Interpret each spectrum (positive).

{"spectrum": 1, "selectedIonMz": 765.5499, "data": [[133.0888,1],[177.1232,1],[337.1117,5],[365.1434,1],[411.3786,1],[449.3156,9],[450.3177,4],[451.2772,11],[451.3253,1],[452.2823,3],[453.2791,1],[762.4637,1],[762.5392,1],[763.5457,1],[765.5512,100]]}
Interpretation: Tentative composition C42H79NaO8P+. Another ion of the same compound would help confirm this. Estimated probability 0.55. Elutes at 477 s.

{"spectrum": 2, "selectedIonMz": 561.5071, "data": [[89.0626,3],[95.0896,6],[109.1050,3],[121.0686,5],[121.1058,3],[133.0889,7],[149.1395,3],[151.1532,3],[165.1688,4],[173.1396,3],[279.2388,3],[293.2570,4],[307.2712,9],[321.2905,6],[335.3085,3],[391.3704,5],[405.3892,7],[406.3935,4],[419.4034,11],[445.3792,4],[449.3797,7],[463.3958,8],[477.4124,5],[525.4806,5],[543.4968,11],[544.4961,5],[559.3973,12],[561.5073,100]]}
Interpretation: Mass differences fit H2O to 543.4968. Small ions: 149.1395 C5H17N4O+. Elutes at 410 s.

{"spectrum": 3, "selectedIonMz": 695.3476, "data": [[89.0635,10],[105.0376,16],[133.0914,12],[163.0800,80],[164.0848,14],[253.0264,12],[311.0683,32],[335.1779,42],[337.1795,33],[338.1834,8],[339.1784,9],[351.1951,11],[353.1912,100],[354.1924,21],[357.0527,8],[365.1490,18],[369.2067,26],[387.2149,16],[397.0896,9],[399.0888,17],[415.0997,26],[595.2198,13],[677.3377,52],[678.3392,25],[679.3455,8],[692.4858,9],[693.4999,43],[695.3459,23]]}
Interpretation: Mass differences fit H2O to 677.3377. Formula candidates: C37H51N4O7S+ (94% of fragment height). Elutes at 409 s.

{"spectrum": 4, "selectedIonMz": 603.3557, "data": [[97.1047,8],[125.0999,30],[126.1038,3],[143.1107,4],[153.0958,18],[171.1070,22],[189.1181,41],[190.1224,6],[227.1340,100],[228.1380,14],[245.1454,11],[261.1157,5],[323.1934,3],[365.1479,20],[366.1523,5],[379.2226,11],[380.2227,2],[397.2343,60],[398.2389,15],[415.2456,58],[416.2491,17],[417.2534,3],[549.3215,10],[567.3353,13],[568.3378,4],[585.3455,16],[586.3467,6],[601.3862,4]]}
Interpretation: Mass differences fit H2O to 585.3455, 2 H2O to 567.3353, 3 H2O to 549.3215. Elutes at 350 s.

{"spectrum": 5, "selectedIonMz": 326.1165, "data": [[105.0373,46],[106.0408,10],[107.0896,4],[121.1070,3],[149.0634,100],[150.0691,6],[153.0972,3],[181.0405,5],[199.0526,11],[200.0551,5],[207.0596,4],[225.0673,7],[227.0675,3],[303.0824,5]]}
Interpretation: Formula candidates: C14H20N3O4S+ (82% of fragment height). Elutes at 368 s.

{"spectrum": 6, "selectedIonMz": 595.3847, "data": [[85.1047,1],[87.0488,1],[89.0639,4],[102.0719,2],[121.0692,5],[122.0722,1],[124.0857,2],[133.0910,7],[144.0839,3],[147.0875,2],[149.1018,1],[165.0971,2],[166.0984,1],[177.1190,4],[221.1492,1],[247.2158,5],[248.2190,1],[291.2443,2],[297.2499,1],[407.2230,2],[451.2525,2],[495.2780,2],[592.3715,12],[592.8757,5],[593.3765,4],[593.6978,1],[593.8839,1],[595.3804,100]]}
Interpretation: Tentative composition C31H56NaO9+. A better scan would help confirm this. Elutes at 422 s.

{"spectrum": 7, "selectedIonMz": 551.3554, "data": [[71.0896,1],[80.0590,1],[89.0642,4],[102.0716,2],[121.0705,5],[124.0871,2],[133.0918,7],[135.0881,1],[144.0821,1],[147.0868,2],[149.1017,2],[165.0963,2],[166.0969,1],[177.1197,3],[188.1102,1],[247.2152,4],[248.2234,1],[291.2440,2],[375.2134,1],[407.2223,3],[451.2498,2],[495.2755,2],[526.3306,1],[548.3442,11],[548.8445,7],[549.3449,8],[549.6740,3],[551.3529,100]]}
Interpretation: Tentative composition C29H52NaO8+. Another ion of the same compound would help confirm this. Elutes at 422 s.

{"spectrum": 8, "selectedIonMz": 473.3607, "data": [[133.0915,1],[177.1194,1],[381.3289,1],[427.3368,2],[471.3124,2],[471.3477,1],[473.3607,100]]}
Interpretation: Tentative composition C30H49O4+. A better scan would help confirm this. Elutes at 427 s.

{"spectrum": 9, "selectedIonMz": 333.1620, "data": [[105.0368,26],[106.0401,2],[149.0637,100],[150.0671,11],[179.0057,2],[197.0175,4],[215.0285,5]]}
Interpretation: Formula candidates: C18H25N2O2S+ (83% of fragment height). Elutes at 360 s.

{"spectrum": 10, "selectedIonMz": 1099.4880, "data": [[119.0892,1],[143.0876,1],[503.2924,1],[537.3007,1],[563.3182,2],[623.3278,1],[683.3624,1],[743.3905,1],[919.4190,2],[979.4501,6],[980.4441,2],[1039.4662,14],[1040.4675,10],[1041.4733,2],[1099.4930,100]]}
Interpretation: Mass differences fit C2H4O2 to 1039.4662, C6H12O6 to 919.4190. Elutes at 377 s.

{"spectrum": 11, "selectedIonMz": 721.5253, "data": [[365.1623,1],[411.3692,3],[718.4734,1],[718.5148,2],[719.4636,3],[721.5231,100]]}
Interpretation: Tentative composition C40H74NaO9+. Another ion of the same compound would help confirm this. Elutes at 480 s.

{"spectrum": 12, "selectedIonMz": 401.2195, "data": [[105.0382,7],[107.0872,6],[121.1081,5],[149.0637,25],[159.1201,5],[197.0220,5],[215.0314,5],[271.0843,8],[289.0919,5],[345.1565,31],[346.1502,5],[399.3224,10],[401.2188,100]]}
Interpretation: Mass differences fit C4H8 to 345.1565. Small ions: 107.0872 C8H11+. Elutes at 381 s.

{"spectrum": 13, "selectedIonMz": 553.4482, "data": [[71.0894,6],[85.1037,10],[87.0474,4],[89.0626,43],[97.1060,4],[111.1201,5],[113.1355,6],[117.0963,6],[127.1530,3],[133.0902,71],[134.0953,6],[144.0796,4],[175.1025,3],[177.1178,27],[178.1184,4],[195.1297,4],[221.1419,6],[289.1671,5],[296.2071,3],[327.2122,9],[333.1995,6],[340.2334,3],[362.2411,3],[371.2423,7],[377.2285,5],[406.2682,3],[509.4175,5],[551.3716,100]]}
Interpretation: Tentative composition C28H61N2O8+. Another ion of the same compound would help confirm this. Much of the strong signal is not assigned to this ion. Elutes at 437 s.

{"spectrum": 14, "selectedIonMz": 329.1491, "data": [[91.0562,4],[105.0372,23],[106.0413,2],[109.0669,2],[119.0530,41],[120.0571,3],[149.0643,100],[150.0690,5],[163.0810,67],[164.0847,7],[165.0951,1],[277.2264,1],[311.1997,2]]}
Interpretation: Tentative composition C14H27NaO5P+. Another ion of the same compound would help confirm this. Much of the strong signal is not assigned to this ion. Elutes at 382 s.

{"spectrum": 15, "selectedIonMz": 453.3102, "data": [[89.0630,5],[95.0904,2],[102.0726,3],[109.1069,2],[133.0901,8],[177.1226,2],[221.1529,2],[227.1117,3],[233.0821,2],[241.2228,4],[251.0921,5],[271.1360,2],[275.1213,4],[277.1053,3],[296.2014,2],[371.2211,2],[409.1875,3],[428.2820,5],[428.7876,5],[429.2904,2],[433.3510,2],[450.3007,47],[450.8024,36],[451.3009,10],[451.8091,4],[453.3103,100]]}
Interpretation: Tentative composition C22H45O9+. This spectrum alone may not be enough to confirm it. Elutes at 431 s.

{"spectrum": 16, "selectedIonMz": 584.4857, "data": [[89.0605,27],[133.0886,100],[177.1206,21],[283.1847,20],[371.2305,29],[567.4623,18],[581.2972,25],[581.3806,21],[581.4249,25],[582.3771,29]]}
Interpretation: Mass differences fit NH3 to 567.4623. Small ions: 89.0605 C4H9O2+. Often a marker: 89.0605 (polyethylene glycol unit); isomers are possible. Elutes at 484 s.

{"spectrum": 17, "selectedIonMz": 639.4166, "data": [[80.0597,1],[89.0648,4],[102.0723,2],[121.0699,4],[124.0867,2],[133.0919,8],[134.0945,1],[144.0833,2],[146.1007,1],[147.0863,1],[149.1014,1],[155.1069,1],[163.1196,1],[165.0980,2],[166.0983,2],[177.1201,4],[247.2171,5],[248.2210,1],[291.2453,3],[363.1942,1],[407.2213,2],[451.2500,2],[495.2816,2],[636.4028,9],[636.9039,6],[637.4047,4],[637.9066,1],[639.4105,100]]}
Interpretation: Tentative composition C33H60NaO10+. A better scan would help confirm this. Elutes at 420 s.

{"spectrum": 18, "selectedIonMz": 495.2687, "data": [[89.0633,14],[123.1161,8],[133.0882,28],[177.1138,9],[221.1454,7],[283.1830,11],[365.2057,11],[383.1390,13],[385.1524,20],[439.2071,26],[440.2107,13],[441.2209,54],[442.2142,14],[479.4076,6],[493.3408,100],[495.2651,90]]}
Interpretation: Mass differences fit C4H8 to 439.2071. Tentative composition C30H40O4P+. A better scan would help confirm this. Elutes at 484 s.

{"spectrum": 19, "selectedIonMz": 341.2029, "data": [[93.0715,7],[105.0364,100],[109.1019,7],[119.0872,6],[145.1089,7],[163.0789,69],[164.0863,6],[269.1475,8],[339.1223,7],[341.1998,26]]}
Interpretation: Small ions: 109.1019 C8H13+, 93.0715 C7H9+. Elutes at 354 s.

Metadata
Organism: Homo sapiens
Mass spectrometer: maXis
Preparation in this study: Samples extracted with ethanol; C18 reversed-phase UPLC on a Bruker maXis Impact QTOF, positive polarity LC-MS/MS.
This injection: material: skin swab; method: C18 RP-UPLC maXis Impact positive mode; clinical group: healthy late preterm infant
